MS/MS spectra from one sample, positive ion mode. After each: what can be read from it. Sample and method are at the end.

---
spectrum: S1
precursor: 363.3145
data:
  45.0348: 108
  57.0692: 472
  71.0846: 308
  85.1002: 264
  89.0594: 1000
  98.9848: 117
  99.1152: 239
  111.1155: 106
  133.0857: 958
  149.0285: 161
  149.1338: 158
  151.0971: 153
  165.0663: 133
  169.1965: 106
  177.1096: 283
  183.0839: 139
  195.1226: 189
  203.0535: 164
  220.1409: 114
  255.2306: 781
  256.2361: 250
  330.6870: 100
Likely 3,6,9,12-Tetraoxatetracosan-1-ol, CCCCCCCCCCCCOCCOCCOCCOCCO or a close isomer (C20H42O5, [M+H]+). Likely class: Organooxygen compounds. Estimated probability 0.70. RT = 10.6 min.
Chance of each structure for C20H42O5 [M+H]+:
3,6,9,12-Tetraoxatetracosan-1-ol, CCCCCCCCCCCCOCCOCCOCCOCCO, p=32%
2-[2-[2-[2-(4-methylundecoxy)ethoxy]ethoxy]ethoxy]ethanol, CCCCCCCC(C)CCCOCCOCCOCCOCCO, p=11%
2-[2-[2-[2-(9-methylundecoxy)ethoxy]ethoxy]ethoxy]ethanol, CCC(C)CCCCCCCCOCCOCCOCCOCCO, p=4%
2-[2-[2-[2-(10-methylundecoxy)ethoxy]ethoxy]ethoxy]ethanol, CC(C)CCCCCCCCCOCCOCCOCCOCCO, p=4%
2-[2-[2-[2-(8-ethyldecoxy)ethoxy]ethoxy]ethoxy]ethanol, CCC(CC)CCCCCCCOCCOCCOCCOCCO, p=3%
other, p=46%
Peak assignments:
195.1226: C8H19O5+
151.0971: C6H15O4+
111.1155: C8H15+
85.1002: C6H13+
71.0846: C5H11+
57.0692: C4H9+

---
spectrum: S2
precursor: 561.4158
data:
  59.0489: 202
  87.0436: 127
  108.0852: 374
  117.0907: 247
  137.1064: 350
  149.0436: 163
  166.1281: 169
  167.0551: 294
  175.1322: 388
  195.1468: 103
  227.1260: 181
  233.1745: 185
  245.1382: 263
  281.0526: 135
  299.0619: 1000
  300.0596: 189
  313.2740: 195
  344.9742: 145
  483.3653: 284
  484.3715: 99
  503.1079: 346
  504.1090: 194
Mass differences fit C6H6 to 483.3653. By mass alone: 137.1064 C8H13N2+, 87.0436 C4H7O2+, 59.0489 C3H7O+. No formula scored well. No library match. RT = 10.9 min

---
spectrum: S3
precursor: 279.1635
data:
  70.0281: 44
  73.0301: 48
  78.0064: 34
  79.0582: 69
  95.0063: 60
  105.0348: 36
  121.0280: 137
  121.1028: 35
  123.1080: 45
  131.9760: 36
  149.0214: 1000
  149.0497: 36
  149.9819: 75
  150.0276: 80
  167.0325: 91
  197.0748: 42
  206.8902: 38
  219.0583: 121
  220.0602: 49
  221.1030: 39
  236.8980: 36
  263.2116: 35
Likely formula C16H22O4 ([M+H]+, ion C16H23O4+). Much of the strong signal is not assigned to this ion. RT = 11.1 min

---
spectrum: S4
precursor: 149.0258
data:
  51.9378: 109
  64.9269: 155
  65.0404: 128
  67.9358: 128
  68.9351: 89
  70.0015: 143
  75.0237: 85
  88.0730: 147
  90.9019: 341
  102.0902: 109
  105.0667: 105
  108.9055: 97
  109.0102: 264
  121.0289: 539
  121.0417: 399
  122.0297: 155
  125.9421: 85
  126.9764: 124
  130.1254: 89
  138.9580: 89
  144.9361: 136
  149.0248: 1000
Mass differences fit CO to 121.0289, C2H2O3 to 75.0237. No formula scored well. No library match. RT = 11.0 min

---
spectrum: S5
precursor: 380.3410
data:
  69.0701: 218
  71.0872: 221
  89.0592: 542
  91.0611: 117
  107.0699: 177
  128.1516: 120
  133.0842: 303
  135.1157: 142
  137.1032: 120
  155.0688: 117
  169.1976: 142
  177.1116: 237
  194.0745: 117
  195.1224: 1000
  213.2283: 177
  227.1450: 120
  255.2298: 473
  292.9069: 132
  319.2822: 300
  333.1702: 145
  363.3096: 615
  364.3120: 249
Tentatively 3,6,9,12-Tetraoxatetracosan-1-ol, CCCCCCCCCCCCOCCOCCOCCOCCO or a related isomer (C20H42O5, [M+NH4]+). Likely class: Organooxygen compounds. Estimated probability 0.65. RT = 10.6 min.
Chance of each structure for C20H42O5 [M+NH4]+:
3,6,9,12-Tetraoxatetracosan-1-ol, CCCCCCCCCCCCOCCOCCOCCOCCO, p=43%
other, p=57%
Peak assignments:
363.3096: C20H43O5+ (loss of NH3)
319.2822: C18H39O4+ (loss of C2H7NO)
195.1224: C8H19O5+
135.1157: C10H15+
107.0699: C4H11O3+
69.0701: C5H9+

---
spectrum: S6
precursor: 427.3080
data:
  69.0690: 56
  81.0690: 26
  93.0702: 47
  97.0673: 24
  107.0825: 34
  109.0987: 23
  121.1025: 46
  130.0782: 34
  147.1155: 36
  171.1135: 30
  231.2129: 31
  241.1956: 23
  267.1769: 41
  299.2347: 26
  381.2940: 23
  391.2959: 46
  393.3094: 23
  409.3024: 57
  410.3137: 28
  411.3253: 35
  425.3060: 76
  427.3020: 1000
By mass alone: 93.0702 C7H9+, 81.0690 C6H9+, 69.0690 C5H9+. No formula scored well. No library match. RT = 10.6 min

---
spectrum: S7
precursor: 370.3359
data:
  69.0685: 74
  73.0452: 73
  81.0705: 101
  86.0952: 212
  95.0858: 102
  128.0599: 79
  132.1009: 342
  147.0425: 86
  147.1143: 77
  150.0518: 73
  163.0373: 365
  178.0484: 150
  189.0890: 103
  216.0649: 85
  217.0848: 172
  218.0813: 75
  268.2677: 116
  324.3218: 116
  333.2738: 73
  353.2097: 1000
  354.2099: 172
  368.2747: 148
Ion formula probably C22H44NO3+. Much of the strong signal is not assigned to this ion. RT = 10.7 min

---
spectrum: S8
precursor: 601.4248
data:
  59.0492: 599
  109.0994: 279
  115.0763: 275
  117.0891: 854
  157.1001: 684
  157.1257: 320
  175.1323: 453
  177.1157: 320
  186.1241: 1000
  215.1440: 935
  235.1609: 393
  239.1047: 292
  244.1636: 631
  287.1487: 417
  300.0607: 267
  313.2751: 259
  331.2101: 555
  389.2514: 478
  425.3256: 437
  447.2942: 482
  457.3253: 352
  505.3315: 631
By mass alone: 59.0492 C3H7O+. No formula scored well. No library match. RT = 11.1 min

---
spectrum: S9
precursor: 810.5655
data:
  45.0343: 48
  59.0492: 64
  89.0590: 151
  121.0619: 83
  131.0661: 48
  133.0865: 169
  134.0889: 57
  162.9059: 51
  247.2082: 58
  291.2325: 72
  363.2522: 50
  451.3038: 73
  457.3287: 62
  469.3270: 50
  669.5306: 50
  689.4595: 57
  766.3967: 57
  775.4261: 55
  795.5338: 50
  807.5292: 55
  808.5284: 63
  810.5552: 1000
Ion formula probably C41H80NO14+. RT = 10.7 min

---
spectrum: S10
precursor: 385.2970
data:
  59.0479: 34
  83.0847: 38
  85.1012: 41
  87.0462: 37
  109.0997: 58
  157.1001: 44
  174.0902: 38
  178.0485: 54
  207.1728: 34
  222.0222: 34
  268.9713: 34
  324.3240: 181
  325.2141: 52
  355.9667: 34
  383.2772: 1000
Ion formula C20H42NaO5+; adduct and structure open. Another ion of the same compound would help confirm this. RT = 10.6 min

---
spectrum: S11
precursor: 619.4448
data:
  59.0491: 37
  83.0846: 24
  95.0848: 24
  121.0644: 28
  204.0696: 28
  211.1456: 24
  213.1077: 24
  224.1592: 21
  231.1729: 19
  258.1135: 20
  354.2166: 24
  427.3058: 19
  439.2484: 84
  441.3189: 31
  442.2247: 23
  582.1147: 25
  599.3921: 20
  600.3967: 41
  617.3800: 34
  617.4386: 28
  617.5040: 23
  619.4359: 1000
By mass alone: 95.0848 C7H11+, 83.0846 C6H11+, 59.0491 C3H7O+. No formula scored well. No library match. RT = 10.7 min

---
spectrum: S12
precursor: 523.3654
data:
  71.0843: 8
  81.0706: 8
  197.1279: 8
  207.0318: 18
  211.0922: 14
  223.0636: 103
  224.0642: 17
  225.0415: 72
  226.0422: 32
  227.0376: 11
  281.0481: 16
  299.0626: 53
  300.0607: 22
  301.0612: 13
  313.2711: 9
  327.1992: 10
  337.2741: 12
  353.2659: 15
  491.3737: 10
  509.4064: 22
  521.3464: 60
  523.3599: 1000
By mass alone: 81.0706 C6H9+, 71.0843 C5H11+. No formula scored well. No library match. RT = 10.8 min

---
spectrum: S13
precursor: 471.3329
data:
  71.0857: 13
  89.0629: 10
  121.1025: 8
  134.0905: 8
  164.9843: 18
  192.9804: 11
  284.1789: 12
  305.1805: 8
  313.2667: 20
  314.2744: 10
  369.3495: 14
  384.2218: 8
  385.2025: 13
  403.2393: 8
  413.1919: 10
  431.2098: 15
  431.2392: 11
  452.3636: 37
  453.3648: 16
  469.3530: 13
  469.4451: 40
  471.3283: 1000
By mass alone: 71.0857 C5H11+. No formula scored well. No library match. RT = 10.8 min

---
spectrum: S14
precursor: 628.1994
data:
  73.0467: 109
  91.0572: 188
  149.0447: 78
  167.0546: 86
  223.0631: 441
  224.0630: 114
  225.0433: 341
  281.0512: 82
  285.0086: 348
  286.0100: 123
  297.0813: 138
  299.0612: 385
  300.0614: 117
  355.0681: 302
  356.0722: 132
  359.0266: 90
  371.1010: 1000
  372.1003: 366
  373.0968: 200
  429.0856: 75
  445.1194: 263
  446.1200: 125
Likely siloxane background ion. Estimated probability 0.95. RT = 10.8 min

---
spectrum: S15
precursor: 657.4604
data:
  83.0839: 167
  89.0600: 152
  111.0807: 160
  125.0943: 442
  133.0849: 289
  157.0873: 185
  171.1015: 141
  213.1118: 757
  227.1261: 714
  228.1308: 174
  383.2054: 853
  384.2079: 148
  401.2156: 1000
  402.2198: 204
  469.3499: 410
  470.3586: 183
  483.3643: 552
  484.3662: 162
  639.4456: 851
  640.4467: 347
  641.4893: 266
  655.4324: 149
Mass differences fit H2O to 639.4456. By mass alone: 111.0807 C7H11O+, 89.0600 C4H9O2+. No formula scored well. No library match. RT = 11.0 min

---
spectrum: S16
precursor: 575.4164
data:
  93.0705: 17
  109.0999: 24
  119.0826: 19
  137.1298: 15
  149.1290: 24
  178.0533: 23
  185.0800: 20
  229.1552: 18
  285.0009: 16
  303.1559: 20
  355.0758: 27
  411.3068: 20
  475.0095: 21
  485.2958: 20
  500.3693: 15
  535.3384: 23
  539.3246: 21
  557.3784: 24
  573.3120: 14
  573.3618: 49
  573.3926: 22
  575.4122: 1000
By mass alone: 93.0705 C7H9+. No formula scored well. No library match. RT = 10.6 min

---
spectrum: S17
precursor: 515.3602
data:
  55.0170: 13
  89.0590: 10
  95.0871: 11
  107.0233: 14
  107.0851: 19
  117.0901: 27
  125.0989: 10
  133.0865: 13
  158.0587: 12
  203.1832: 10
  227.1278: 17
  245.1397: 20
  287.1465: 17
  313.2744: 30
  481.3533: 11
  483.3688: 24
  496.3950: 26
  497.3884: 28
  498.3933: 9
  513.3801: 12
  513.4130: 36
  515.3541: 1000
By mass alone: 133.0865 C6H13O3+, 107.0851 C8H11+, 89.0590 C4H9O2+, 55.0170 C3H3O+. No formula scored well. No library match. RT = 10.9 min

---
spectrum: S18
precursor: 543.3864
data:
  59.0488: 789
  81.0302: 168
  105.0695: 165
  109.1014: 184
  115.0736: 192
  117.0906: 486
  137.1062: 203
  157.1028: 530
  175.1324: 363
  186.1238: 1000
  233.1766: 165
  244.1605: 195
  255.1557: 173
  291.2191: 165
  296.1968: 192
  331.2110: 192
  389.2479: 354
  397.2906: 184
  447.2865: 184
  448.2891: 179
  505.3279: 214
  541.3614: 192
By mass alone: 109.1014 C8H13+, 105.0695 C8H9+, 59.0488 C3H7O+. No formula scored well. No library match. RT = 10.6 min

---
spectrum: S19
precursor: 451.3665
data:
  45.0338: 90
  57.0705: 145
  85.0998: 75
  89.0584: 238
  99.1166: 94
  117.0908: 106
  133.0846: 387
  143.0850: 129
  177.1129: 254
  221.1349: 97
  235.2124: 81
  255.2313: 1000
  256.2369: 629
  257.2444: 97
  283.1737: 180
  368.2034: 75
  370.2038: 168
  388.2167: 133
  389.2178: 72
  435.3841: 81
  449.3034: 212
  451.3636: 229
Ion formula C24H51O7+; adduct and structure open. This scan alone may not settle the call. RT = 10.9 min

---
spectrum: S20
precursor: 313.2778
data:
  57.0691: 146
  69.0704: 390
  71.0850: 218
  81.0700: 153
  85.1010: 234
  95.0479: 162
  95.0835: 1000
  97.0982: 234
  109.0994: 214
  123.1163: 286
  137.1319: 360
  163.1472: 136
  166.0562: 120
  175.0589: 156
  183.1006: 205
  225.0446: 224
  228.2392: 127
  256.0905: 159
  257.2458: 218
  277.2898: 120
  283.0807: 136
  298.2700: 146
Ion formula C19H37O3+; adduct and structure open. RT = 10.8 min

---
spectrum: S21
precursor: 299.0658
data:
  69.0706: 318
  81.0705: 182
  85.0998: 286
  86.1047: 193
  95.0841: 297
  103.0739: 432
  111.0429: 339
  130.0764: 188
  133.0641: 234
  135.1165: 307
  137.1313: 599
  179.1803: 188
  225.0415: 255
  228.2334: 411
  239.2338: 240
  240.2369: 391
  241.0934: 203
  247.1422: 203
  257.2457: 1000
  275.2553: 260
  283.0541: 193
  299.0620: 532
By mass alone: 135.1165 C10H15+, 81.0705 C6H9+, 69.0706 C5H9+. No formula scored well. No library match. RT = 10.9 min

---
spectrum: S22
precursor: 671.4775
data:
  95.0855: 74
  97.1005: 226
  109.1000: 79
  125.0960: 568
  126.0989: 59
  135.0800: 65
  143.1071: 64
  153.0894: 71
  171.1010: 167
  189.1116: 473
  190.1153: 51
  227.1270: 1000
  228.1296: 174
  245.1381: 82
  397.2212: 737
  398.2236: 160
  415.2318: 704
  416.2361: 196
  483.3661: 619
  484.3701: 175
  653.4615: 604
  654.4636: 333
Ion formula probably C37H67O10+. RT = 11.1 min.
Peak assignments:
653.4615: C37H65O9+ (loss of H2O)
483.3661: C28H51O6+
415.2318: C21H35O8+
397.2212: C21H33O7+
245.1381: C12H21O5+
227.1270: C12H19O4+
189.1116: C9H17O4+
171.1010: C9H15O3+
143.1071: C8H15O2+
135.0800: C9H11O+
125.0960: C8H13O+
109.1000: C8H13+
97.1005: C7H13+
95.0855: C7H11+

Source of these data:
MS platform: Xevo G2 Q-Tof
Run type: medium control
Dataset: Stachybotrys at
Repository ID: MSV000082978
